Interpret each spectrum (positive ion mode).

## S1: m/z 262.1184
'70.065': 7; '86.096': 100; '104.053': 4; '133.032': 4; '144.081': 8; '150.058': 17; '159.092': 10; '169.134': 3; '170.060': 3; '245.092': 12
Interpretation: Likely Trp-gly, NC(Cc1c[nH]c2ccccc12)C(=O)NCC(=O)O or a close isomer (C13H15N3O3, [M+H]+). Estimated probability 0.75. RT 1.0 min.
Chance of each structure for C13H15N3O3 [M+H]+: Trp-gly, NC(Cc1c[nH]c2ccccc12)C(=O)NCC(=O)O: 0.75 | other: 0.25
Peak assignments: 245.092 C13H13N2O3+ (NH3 lost) | 159.092 C10H11N2+ | 144.081 C10H10N+ | 86.096 C5H12N+ | 70.065 C4H8N+

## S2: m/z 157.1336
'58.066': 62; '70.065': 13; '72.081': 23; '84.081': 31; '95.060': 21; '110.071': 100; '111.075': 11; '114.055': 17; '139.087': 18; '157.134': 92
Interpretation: Composition C8H17N2O+; not identified further. Estimated probability 0.99. RT 0.3 min.
Peak assignments: 157.134 C8H17N2O+ (precursor) | 95.060 C5H7N2+ (C3H10O lost) | 84.081 C5H10N+ (C3H7NO lost) | 72.081 C4H10N+ (C4H7NO lost) | 70.065 C4H8N+ (C4H9NO lost) | 58.066 C3H8N+ (C5H9NO lost)

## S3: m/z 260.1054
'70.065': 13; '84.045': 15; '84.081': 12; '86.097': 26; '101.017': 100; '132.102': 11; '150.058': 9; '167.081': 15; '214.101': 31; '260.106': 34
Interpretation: Mass differences fit CH2O2 to 214.101. Candidate ion formulas, none certain: C10H18N3O3S+ 0.67. If right, neutral C10H17N3O3S, [M+H]+. Assuming C10H18N3O3S+: fragments: 214.101 C9H16N3OS+, 167.081 C8H11N2O2+, 150.058 C5H12NO2S+, 132.102 C6H14NO2+, 101.017 C3H5N2S+, 86.097 C5H12N+, 84.081 C5H10N+, 84.045 C4H6NO+, 70.065 C4H8N+. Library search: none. RT 0.9 min.

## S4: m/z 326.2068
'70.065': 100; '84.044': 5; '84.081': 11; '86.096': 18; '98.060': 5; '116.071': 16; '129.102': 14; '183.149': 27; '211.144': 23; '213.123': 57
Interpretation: Tentatively Ile-Pro-Pro, CCC(C)C(N)C(=O)N1CCCC1C(=O)N1CCCC1C(=O)O or a related isomer (C16H27N3O4, [M+H]+). Estimated probability 0.57. RT 1.0 min.
Chance of each structure for C16H27N3O4 [M+H]+: Ile-Pro-Pro, CCC(C)C(N)C(=O)N1CCCC1C(=O)N1CCCC1C(=O)O: 0.57 | Leu-Pro-Pro, CC(C)CC(N)C(=O)N1CCCC1C(=O)N1CCCC1C(=O)O: 0.13 | other: 0.30
Peak assignments: 213.123 C10H17N2O3+ | 211.144 C11H19N2O2+ | 183.149 C10H19N2O+ | 129.102 C6H13N2O+ | 116.071 C5H10NO2+ | 98.060 C5H8NO+ | 86.096 C5H12N+ | 84.081 C5H10N+ | 84.044 C4H6NO+ | 70.065 C4H8N+

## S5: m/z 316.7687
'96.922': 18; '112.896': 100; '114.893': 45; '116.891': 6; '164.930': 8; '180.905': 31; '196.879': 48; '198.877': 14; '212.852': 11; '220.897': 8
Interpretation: Likely inorganic or metal-containing ion. Estimated probability 0.65. RT 0.3 min.

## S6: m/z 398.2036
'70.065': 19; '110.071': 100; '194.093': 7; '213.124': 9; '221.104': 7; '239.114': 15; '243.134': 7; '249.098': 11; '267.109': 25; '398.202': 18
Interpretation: Tentatively CC(C)CC(NC(=O)C(CCC(=O)O)NC(=O)C(N)Cc1cnc[nH]1)C(=O)O or a related isomer (C17H27N5O6, [M+H]+). Estimated probability 0.52. RT 0.5 min.
Peak assignments: 398.202 C17H28N5O6+ (precursor) | 267.109 C11H15N4O4+ | 249.098 C11H13N4O3+ | 243.134 C11H19N2O4+ | 239.114 C10H15N4O3+ | 221.104 C10H13N4O2+ | 213.124 C10H17N2O3+ | 194.093 C9H12N3O2+ | 110.071 C5H8N3+ | 70.065 C4H8N+

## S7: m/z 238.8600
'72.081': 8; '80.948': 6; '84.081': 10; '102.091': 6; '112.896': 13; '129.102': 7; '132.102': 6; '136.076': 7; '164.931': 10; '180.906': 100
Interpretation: No formula scored well. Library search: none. RT 0.3 min.

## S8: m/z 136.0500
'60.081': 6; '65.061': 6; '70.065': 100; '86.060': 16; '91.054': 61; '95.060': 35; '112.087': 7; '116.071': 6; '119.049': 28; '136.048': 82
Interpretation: Small ions: 91.054 C7H7+. Possible markers: 91.054 (benzyl or tropylium). No formula scored well. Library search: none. RT 0.3 min.

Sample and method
Organism: Homo sapiens
Mass spectrometer: Q Exactive
Study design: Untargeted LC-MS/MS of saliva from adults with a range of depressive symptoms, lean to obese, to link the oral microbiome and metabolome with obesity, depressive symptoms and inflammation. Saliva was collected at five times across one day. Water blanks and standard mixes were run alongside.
Material: saliva
Time: waking
Extract: 80% methanol
Dataset: SEED - Saliva Dataset
Tags: saliva, human, SEED
MassIVE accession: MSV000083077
